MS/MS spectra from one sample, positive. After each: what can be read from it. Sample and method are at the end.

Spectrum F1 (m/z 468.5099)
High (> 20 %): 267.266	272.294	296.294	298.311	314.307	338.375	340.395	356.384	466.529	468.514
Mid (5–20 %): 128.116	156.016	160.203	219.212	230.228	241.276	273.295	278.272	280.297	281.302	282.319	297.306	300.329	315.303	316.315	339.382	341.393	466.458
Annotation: Ion formula probably C31H66NO+. This scan alone may not settle the call. Much of the strong signal is not assigned to this ion. Eluted at 11.0 min.

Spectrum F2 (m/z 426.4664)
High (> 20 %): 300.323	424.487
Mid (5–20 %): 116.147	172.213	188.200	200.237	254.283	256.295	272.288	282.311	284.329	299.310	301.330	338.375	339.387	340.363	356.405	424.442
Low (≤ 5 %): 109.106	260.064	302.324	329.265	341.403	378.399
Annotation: Ion formula probably C28H60NO+. This scan alone may not settle the call. Much of the strong signal is not assigned to this ion. Eluted at 11.1 min.

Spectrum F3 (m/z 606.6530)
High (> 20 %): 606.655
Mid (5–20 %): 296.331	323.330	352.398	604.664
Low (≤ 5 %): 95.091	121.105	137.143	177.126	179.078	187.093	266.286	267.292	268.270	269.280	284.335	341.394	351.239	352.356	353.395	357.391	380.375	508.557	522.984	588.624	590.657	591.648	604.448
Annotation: Ranked ion formulas (unconfirmed): C41H84NO+ 0.20. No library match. Eluted at 11.1 min.

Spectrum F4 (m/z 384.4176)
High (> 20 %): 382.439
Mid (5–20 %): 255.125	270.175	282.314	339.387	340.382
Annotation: Ion formula probably C25H54NO+. This scan alone may not settle the call. Much of the strong signal is not assigned to this ion. Eluted at 11.2 min.

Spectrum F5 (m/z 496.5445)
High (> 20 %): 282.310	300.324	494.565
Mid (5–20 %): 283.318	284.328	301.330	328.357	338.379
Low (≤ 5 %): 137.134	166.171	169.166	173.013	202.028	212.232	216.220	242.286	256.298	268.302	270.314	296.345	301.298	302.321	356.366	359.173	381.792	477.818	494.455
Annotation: Ion formula probably C33H70NO+. This scan alone may not settle the call. Eluted at 11.2 min.

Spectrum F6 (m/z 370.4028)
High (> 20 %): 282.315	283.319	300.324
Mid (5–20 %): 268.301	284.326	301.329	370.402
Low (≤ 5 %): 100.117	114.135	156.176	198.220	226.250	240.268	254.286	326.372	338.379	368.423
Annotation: Ion formula probably C24H52NO+. This scan alone may not settle the call. Eluted at 11.4 min.

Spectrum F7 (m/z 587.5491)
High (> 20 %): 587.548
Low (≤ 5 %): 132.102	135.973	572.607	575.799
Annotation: Composition C36H72N2NaO2+; not identified further. Another ion of the same compound would help confirm this. Eluted at 11.4 min.

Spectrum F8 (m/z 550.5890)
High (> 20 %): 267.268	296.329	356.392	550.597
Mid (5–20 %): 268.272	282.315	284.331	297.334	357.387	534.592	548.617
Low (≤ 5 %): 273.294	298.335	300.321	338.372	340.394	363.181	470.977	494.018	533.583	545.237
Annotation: Ion formula probably C37H76NO+. This scan alone may not settle the call. Eluted at 11.5 min.

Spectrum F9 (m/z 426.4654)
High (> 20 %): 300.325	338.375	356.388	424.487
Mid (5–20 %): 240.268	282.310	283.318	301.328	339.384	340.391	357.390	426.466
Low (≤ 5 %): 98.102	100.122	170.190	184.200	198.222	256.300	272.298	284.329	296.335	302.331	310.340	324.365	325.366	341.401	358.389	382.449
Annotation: Ion formula probably C28H60NO+. This scan alone may not settle the call. Much of the strong signal is not assigned to this ion. Eluted at 11.7 min.

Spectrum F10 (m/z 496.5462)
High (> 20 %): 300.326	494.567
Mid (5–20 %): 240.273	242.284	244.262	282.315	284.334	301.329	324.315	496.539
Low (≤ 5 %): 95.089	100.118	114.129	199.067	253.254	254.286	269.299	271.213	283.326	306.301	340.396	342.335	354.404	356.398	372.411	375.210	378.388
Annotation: Composition C33H70NO+; not identified further. Eluted at 12.0 min.

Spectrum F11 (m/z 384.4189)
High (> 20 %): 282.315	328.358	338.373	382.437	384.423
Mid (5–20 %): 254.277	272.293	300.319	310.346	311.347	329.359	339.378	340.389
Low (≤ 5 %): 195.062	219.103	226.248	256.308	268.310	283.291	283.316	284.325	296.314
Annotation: Composition C25H54NO+; not identified further. This scan alone may not settle the call. Eluted at 12.0 min.

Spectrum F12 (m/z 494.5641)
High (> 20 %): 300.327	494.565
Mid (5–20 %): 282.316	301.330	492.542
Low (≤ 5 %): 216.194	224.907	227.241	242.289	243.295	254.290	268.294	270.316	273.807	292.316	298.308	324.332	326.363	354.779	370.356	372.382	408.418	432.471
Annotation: Ion formula probably C34H72N+. This scan alone may not settle the call. Eluted at 12.0 min.

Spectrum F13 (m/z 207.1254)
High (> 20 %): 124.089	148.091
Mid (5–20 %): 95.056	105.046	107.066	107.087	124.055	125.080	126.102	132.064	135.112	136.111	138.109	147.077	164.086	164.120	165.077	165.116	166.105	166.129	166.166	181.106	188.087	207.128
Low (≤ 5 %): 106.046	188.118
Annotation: Composition C10H15N4O+; not identified further. This scan alone may not settle the call. Much of the strong signal is not assigned to this ion. Eluted at 12.2 min.

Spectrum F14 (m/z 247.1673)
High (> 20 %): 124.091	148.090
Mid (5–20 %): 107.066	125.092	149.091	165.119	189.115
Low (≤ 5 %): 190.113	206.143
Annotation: Ion formula probably C12H19N6+. Another ion of the same compound would help confirm this. Much of the strong signal is not assigned to this ion. Eluted at 12.2 min.

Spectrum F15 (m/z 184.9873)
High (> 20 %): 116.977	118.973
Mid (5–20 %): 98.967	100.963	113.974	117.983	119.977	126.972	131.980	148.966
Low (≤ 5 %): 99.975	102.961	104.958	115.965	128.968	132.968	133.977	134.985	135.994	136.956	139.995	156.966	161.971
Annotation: Reads as inorganic or metal-containing ion. Eluted at 12.4 min.

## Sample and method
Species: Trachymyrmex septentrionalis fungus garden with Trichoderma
Acquired on: impact
Study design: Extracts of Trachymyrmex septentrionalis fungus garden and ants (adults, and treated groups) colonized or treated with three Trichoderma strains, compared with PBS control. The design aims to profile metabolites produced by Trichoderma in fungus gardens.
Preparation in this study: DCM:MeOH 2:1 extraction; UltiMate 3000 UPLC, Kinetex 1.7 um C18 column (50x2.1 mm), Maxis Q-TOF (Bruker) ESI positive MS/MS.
Run details: treatment: Trichoderma sp. JKS1921; extract: dichloromethane-methanol 2:1; material: fungus garden
Title: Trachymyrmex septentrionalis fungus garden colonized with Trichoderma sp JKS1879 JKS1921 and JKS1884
Tags: Fungus garden, Trichoderma
